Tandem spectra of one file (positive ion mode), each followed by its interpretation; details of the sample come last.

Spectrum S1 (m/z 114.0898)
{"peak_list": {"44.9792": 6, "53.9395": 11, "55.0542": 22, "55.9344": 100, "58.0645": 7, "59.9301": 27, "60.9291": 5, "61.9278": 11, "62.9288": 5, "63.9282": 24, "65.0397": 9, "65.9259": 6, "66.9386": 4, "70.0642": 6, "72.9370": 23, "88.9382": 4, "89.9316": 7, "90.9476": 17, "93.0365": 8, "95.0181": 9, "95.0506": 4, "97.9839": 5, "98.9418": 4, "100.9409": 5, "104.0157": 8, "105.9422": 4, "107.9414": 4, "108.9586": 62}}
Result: Fragments with one fitting formula: 58.0645 C3H8N+, 55.0542 C4H7+. Elutes at 5.0 min.

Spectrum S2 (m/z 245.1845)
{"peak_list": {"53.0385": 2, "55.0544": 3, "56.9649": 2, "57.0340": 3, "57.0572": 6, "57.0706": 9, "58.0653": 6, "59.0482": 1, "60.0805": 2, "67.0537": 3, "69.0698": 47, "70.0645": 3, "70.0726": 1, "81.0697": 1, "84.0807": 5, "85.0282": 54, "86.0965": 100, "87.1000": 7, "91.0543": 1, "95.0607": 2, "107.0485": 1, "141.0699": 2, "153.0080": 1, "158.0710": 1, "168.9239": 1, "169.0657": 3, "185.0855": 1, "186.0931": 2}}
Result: Peaks explained: 86.0965 C5H12N+, 85.0282 C4H5O2+, 69.0698 C5H9+. C12H25N2O3+; most likely C12H24N2O3 as [M+H]+. No structure assigned. Estimated probability 0.80. Elutes at 5.0 min.
Candidates for C12H24N2O3 [M+H]+, with the chance of each: 0.22 Leucylleucine, CC(C)CC(N)C(=O)NC(CC(C)C)C(=O)O; 0.09 H-Ile-Leu-OH, CCC(C)C(N)C(=O)NC(CC(C)C)C(=O)O; 0.06 H-Leu-Ile-OH, CCC(C)C(NC(=O)C(N)CC(C)C)C(=O)O; 0.06 Isoleucylisoleucine, CCC(C)C(N)C(=O)NC(C(=O)O)C(C)CC; 0.57 none of these

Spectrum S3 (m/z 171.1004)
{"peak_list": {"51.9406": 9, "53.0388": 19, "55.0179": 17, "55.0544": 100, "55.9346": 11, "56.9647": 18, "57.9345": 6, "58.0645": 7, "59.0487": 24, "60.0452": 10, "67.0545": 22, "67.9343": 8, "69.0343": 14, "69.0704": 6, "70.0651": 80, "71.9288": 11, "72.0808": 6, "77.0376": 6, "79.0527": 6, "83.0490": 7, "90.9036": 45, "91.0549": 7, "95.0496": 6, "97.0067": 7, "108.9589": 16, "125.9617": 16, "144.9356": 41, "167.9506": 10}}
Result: Fragments with one fitting formula: 67.0545 C5H7+, 59.0487 C3H7O+, 55.0544 C4H7+, 55.0179 C3H3O+, 53.0388 C4H5+. Elutes at 5.1 min.

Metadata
Source: Scopalina hapalia
Sample metadata: extract: dichloromethane-methanol (1:1) crude extract; material: marine sponge; method: UHPLC-HRMS/MS positive mode
Title: Scopalina crude extracts
